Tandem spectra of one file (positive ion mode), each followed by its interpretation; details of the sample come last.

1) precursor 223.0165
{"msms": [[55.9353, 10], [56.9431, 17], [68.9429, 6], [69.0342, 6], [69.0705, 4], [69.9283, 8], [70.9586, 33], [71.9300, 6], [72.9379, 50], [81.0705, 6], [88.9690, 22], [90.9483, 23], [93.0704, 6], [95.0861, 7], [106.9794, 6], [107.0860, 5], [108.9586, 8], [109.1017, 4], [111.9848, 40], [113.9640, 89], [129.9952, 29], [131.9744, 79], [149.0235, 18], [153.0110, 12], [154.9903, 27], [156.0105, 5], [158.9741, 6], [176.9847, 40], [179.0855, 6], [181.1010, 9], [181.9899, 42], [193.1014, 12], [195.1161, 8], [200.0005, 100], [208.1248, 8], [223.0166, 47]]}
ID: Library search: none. No formula scored well. Small ions: 69.0342 C4H5O+. CE 27.5.

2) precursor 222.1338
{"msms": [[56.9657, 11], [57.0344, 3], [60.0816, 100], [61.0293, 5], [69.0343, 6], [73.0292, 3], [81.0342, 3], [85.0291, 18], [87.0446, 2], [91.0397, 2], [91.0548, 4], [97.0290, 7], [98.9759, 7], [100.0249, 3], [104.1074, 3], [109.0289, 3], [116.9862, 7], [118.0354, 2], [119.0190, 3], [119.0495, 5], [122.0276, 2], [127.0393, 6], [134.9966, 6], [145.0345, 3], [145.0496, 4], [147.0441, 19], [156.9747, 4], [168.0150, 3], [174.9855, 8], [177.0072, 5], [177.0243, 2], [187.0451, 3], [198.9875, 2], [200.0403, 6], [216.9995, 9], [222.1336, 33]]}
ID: Best ion formula, uncertain: C9H20NO5+. (p = 0.74). CE 27.5.
Candidates for C9H20NO5 [M]+, with the chance of each: 21% C[N+](C)(C)C1OC(CO)C(O)C(O)C1O; 10% C[N+](C)(C)C1C(O)OC(CO)C(O)C1O; 69% none of these
Assigned peaks: m/z 222.1336 C9H20NO5+ (precursor); m/z 127.0393 C6H7O3+ (loss of C3H13NO2); m/z 119.0495 C8H7O+ (loss of CH13NO4); m/z 97.0290 C5H5O2+ (loss of C4H15NO3); m/z 85.0291 C4H5O2+ (loss of C5H15NO3); m/z 69.0343 C4H5O+ (loss of C5H15NO4); m/z 61.0293 C2H5O2+ (loss of C7H15NO3); m/z 60.0816 C3H10N+ (loss of C6H10O5)

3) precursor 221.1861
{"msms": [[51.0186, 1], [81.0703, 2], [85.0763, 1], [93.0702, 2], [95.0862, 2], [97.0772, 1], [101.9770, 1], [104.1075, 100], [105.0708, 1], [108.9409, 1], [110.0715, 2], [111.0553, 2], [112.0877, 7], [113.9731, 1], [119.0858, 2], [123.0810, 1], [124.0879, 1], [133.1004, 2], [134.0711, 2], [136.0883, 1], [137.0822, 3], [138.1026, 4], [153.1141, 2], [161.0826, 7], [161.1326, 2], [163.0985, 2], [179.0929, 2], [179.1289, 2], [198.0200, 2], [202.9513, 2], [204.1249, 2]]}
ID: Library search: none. Ranked ion formulas (unconfirmed): C10H25N2O3+ (42% of fragment height). Small ions: 104.1075 C5H14NO+. CE 27.5.

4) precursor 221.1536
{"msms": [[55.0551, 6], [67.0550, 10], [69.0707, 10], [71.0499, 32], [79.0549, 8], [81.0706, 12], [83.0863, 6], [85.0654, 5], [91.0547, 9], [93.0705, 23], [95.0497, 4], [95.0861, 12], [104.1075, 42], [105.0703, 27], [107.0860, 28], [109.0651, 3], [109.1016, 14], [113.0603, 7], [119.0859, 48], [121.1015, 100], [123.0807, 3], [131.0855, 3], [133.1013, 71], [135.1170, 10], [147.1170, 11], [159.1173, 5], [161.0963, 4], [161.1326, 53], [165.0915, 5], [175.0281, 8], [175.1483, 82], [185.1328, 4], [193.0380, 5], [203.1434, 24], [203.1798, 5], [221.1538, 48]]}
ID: Likely formula C14H20O2 ([M+H]+, ion C14H21O2+). (p = 0.81). CE 27.5.
Assigned peaks: m/z 221.1538 C14H21O2+ (precursor); m/z 203.1434 C14H19O+ (loss of H2O); m/z 185.1328 C14H17+ (loss of 2 H2O); m/z 175.1483 C13H19+ (loss of CH2O2); m/z 165.0915 C10H13O2+ (loss of C4H8); m/z 161.1326 C12H17+ (loss of C2H4O2); m/z 161.0963 C11H13O+ (loss of C3H8O); m/z 159.1173 C12H15+ (loss of C2H6O2); m/z 147.1170 C11H15+ (loss of C3H6O2); m/z 135.1170 C10H15+ (loss of C4H6O2); m/z 133.1013 C10H13+ (loss of C4H8O2); m/z 121.1015 C9H13+ (loss of C5H8O2); m/z 119.0859 C9H11+ (loss of C5H10O2); m/z 113.0603 C6H9O2+ (loss of C8H12); m/z 109.1016 C8H13+ (loss of C6H8O2); m/z 107.0860 C8H11+ (loss of C6H10O2); m/z 105.0703 C8H9+ (loss of C6H12O2); m/z 95.0861 C7H11+ (loss of C7H10O2); m/z 95.0497 C6H7O+ (loss of C8H14O); m/z 93.0705 C7H9+ (loss of C7H12O2); m/z 91.0547 C7H7+ (loss of C7H14O2); m/z 85.0654 C5H9O+ (loss of C9H12O); m/z 83.0863 C6H11+ (loss of C8H10O2); m/z 81.0706 C6H9+ (loss of C8H12O2); m/z 79.0549 C6H7+ (loss of C8H14O2); m/z 71.0499 C4H7O+ (loss of C10H14O); m/z 69.0707 C5H9+ (loss of C9H12O2); m/z 67.0550 C5H7+ (loss of C9H14O2); m/z 55.0551 C4H7+ (loss of C10H14O2)

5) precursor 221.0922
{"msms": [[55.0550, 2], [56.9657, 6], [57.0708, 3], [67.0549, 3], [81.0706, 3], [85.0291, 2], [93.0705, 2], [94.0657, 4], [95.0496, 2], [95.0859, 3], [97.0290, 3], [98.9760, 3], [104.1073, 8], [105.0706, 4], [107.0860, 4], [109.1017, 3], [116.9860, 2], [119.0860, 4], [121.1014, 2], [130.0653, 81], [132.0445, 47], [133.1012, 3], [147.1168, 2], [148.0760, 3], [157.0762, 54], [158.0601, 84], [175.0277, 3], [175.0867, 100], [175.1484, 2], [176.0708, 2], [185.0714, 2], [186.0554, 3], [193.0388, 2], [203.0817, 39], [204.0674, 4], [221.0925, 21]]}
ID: [M+H]+ of C11H12N2O3; best candidate, uncertain: Oxindolylalanine, NC(CC1C(=O)Nc2ccccc21)C(=O)O. (p = 0.62). CE 27.5.
Candidates for C11H12N2O3 [M+H]+, with the chance of each: 62% Oxindolylalanine, NC(CC1C(=O)Nc2ccccc21)C(=O)O; 4% O=C(O)C1CC2c3ccccc3NOC2N1; 4% 2-(3-amino-2-oxo-3,4-dihydro-1H-quinolin-4-yl)acetic acid, NC1C(=O)Nc2ccccc2C1CC(=O)O; 3% O=C(O)C1CC2(O)c3ccccc3NC2N1; 27% none of these
Assigned peaks: m/z 221.0925 C11H13N2O3+ (precursor); m/z 203.0817 C11H11N2O2+ (loss of H2O); m/z 175.0867 C10H11N2O+ (loss of CH2O2); m/z 158.0601 C10H8NO+ (loss of CH5NO2); m/z 157.0762 C10H9N2+ (loss of CH2O2 + H2O); m/z 132.0445 C8H6NO+ (loss of C3H7NO2); m/z 130.0653 C9H8N+ (loss of C2H5NO3)

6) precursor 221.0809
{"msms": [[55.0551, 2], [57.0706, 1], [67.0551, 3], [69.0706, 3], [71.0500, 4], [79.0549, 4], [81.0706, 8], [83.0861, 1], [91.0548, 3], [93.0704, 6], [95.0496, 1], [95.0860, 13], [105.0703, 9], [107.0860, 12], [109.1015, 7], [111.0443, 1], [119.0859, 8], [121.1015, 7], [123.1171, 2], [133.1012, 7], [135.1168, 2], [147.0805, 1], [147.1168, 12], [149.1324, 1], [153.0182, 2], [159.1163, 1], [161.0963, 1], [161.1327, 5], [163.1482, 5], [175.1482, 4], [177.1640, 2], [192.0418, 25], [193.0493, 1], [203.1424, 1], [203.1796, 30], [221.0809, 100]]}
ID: Ion formula C12H13O4+; adduct and structure open. (p = 0.93). CE 27.5.
Assigned peaks: m/z 221.0809 C12H13O4+ (precursor); m/z 193.0493 C10H9O4+ (loss of C2H4); m/z 192.0418 C10H8O4+•; m/z 153.0182 C7H5O4+ (loss of C5H8); m/z 133.1012 C10H13+ (loss of C2O4); m/z 121.1015 C9H13+ (loss of C3O4); m/z 119.0859 C9H11+ (loss of C3H2O4); m/z 107.0860 C8H11+ (loss of C4H2O4); m/z 105.0703 C8H9+ (loss of C4H4O4); m/z 93.0704 C7H9+ (loss of C5H4O4); m/z 91.0548 C7H7+ (loss of C5H6O4); m/z 81.0706 C6H9+ (loss of C6H4O4); m/z 79.0549 C6H7+ (loss of C6H6O4); m/z 71.0500 C4H7O+ (loss of C8H6O3); m/z 69.0706 C5H9+ (loss of C7H4O4); m/z 67.0551 C5H7+ (loss of C7H6O4); m/z 57.0706 C4H9+ (loss of C8H4O4); m/z 55.0551 C4H7+ (loss of C8H6O4)

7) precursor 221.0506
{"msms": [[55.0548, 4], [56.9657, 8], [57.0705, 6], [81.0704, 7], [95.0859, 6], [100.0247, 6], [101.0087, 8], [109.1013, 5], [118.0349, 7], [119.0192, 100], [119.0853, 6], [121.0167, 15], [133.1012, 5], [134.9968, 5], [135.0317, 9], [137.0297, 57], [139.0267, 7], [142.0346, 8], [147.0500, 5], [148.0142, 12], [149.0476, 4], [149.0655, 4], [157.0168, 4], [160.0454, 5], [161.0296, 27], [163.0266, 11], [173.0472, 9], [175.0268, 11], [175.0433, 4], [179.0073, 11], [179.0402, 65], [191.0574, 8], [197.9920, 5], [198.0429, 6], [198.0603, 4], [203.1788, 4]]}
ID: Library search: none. No formula scored well. Losses from the precursor: C2H2O to 179.0402, C2H4O2 to 161.0296. CE 27.5.

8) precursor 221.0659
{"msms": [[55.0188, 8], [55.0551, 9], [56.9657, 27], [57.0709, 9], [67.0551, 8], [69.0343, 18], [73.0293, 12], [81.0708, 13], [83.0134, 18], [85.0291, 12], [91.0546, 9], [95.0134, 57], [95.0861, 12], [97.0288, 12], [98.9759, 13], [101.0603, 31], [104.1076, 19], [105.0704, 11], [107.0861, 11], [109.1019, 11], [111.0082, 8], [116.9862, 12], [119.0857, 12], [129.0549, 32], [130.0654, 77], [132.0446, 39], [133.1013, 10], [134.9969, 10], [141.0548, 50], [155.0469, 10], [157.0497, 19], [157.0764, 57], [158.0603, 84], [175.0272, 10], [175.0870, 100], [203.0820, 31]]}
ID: Best ion formula, uncertain: C8H13O7+. This spectrum alone may not be enough to confirm it. Much of the strong signal is not assigned to this ion. CE 27.5.

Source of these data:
Source given for the study: Solidago canadensis
Instrument: Q Exactive
Dataset: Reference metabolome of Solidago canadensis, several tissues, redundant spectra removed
